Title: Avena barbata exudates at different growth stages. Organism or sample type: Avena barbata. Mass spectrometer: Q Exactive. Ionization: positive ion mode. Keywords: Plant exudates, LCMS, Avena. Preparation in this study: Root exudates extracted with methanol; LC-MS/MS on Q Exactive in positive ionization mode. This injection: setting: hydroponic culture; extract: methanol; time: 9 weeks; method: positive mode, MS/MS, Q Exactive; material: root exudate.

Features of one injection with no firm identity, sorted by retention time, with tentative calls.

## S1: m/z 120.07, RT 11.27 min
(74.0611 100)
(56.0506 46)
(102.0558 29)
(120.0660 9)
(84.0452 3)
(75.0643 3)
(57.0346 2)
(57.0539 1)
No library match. Formula: undetermined.

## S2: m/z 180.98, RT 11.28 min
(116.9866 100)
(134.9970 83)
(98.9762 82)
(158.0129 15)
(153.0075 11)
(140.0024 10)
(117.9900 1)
Probably not a sample metabolite as such: calcium adduct ion, CaC4H3N3O3+.

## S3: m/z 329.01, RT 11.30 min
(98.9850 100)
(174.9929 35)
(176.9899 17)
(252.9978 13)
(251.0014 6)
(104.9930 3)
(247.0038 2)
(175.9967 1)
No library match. Formula: undetermined.

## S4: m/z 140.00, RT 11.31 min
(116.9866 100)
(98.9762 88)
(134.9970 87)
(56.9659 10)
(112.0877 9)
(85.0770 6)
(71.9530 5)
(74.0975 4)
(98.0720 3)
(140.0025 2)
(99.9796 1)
Reads as inorganic or metal-containing ion.

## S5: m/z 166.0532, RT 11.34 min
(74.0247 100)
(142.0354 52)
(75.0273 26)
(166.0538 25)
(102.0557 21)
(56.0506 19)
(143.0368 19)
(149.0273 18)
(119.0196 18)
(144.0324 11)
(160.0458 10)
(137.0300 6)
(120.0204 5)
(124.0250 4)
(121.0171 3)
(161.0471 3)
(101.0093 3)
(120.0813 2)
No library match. Formula: undetermined. Fragments with one fitting formula: 102.0557 C4H8NO2+, 74.0247 C2H4NO2+.

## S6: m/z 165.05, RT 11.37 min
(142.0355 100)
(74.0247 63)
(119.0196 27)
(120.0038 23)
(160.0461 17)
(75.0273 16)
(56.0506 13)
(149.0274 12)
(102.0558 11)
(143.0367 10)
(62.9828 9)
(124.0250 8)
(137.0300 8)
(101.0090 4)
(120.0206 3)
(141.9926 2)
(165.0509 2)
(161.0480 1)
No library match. Formula: undetermined. Fragments with one fitting formula: 102.0558 C4H8NO2+, 74.0247 C2H4NO2+.

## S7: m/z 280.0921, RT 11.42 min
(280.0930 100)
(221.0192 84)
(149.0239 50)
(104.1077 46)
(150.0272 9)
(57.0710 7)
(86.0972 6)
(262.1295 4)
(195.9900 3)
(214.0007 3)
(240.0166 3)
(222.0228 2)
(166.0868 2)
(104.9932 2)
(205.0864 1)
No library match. Formula: undetermined. Fragments with one fitting formula: 86.0972 C5H12N+.

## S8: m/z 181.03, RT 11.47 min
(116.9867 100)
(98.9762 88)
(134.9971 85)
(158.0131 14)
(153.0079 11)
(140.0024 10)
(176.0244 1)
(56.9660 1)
Probably not a sample metabolite as such: calcium adduct ion, CaC9H10Na+.

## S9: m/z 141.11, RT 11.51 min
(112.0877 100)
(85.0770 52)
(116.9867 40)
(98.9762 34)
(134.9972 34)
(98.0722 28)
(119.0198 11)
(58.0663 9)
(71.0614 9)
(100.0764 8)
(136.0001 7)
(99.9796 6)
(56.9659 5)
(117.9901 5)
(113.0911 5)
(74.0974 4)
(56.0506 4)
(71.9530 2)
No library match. Formula: undetermined.

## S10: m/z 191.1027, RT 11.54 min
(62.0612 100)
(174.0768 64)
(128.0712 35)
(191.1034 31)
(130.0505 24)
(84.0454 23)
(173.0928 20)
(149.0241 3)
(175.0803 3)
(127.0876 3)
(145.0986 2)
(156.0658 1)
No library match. Formula: undetermined. Fragments with one fitting formula: 173.0928 C7H13N2O3+, 130.0505 C5H8NO3+, 128.0712 C6H10NO2+, 84.0454 C4H6NO+. Commonly read as 84.0454 (glutamate or glutamine fragment), though other structures fit.

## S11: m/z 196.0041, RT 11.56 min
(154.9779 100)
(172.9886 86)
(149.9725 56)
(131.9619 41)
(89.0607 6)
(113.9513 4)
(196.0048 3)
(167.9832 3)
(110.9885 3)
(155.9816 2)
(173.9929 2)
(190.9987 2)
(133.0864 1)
Reads as inorganic or metal-containing ion.

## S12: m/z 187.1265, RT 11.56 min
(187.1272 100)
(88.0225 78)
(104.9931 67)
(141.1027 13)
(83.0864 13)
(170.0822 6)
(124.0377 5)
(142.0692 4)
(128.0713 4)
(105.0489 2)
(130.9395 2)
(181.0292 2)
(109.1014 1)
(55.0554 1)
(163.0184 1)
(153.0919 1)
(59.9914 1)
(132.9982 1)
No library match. Formula: undetermined. Fragments with one fitting formula: 83.0864 C6H11+.

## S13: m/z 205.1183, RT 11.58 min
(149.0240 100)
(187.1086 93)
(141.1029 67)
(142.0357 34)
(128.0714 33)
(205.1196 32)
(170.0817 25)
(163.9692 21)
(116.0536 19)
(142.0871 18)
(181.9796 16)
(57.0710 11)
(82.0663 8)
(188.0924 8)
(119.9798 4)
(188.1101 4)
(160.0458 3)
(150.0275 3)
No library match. Formula: undetermined. Fragments with one fitting formula: 142.0871 C7H12NO2+, 141.1029 C7H13N2O+, 128.0714 C6H10NO2+, 82.0663 C5H8N+.

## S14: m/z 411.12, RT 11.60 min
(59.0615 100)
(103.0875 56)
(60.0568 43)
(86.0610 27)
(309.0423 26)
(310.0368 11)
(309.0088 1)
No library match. Formula: undetermined. Fragments with one fitting formula: 103.0875 C4H11N2O+, 86.0610 C4H8NO+.

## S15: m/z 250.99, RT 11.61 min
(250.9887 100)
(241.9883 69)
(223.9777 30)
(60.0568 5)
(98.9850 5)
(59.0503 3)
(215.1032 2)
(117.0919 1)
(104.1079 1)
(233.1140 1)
Reads as inorganic or metal-containing ion.

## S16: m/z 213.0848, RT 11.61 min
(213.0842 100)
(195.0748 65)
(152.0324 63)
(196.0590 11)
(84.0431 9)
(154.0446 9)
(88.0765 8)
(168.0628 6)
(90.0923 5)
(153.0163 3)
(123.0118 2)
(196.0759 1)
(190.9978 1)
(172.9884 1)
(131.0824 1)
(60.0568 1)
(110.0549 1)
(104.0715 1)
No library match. Formula: undetermined. Fragments with one fitting formula: 90.0923 C4H12NO+, 88.0765 C4H10NO+.

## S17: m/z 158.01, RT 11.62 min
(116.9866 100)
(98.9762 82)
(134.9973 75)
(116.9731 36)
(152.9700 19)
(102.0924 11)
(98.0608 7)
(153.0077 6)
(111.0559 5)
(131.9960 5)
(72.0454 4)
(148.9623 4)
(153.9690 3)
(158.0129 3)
Reads as inorganic or metal-containing ion.

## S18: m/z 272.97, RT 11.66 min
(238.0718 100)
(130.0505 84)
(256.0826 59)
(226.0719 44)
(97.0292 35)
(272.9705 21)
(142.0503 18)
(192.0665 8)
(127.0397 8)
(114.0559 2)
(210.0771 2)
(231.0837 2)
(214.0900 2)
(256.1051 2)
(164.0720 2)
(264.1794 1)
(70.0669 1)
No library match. Formula: undetermined.

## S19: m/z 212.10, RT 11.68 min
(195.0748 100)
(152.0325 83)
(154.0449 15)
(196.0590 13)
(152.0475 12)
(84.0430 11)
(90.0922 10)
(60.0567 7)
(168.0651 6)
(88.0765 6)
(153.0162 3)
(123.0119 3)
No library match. Formula: undetermined. Fragments with one fitting formula: 90.0922 C4H12NO+, 88.0765 C4H10NO+.

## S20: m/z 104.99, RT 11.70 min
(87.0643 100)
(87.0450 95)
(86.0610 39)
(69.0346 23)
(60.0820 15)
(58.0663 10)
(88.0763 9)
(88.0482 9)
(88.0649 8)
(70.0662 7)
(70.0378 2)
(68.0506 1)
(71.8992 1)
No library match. Formula: undetermined.

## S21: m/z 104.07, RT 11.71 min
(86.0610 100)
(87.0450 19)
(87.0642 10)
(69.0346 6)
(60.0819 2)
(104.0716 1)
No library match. Formula: undetermined. Fragments with one fitting formula: 87.0450 C4H7O2+, 86.0610 C4H8NO+.

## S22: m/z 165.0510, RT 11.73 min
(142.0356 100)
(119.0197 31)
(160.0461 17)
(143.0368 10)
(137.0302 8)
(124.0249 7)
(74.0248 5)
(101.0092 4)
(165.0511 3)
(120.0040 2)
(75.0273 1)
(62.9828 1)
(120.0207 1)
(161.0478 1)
Probably not a sample metabolite as such: magnesium adduct ion, MgC6H9N2O2+.

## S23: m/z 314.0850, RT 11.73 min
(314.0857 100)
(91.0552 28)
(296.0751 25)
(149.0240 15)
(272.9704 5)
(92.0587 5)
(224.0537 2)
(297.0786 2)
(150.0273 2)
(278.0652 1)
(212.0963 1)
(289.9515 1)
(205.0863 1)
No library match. Formula: undetermined. Fragments with one fitting formula: 91.0552 C7H7+. Commonly read as 91.0552 (benzyl or tropylium), though other structures fit.

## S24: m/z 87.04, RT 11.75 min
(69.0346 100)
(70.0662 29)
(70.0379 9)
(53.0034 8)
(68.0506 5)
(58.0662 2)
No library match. Formula: undetermined.

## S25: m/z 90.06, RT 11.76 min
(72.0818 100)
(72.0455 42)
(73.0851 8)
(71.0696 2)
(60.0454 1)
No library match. Formula: undetermined.
